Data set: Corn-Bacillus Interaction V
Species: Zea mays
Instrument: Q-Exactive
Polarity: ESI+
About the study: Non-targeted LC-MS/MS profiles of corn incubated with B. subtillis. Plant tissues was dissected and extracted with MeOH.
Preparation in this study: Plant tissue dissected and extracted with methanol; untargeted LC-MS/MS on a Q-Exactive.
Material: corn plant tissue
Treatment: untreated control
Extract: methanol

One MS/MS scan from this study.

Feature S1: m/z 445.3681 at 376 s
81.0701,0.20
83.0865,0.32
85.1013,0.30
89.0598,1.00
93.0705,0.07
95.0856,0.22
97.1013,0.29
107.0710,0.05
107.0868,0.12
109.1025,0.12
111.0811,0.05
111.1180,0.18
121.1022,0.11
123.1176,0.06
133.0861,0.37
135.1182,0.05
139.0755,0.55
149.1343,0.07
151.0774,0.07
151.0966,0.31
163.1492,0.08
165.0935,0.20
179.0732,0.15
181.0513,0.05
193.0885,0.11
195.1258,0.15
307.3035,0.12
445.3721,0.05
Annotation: The ion is C29H49O3+. Likely class: Prenol lipids. This scan alone may not settle the call. Confidence 0.98.
Possible structures for C29H48O3 [M+H]+ (probability): Cc1c(C)c2c(c(C)c1O)CC(=O)C(C)(CCCC(C)CCCC(C)CCCC(C)C)O2 0.08 | Cc1c(C)c2c(c(C)c1O)CCC(C)(CCCC(C)CCCC(C)CCCC1(C)CO1)O2 (in silico) 0.06 | Cc1c(C)c2c(c(C)c1O)CCC(C)(CCCC(C)CCCC(C)CCC1OC1(C)C)O2 (in silico) 0.03 | not listed 0.83
Annotated peaks: 445.3721: C29H49O3+ (precursor) | 139.0755: C8H11O2+ | 123.1176: C9H15+ | 121.1022: C9H13+ | 111.0811: C7H11O+ | 107.0710: C4H11O3+ | 97.1013: C7H13+ | 95.0856: C7H11+ | 93.0705: C7H9+ | 85.1013: C6H13+ | 83.0865: C6H11+ | 81.0701: C6H9+
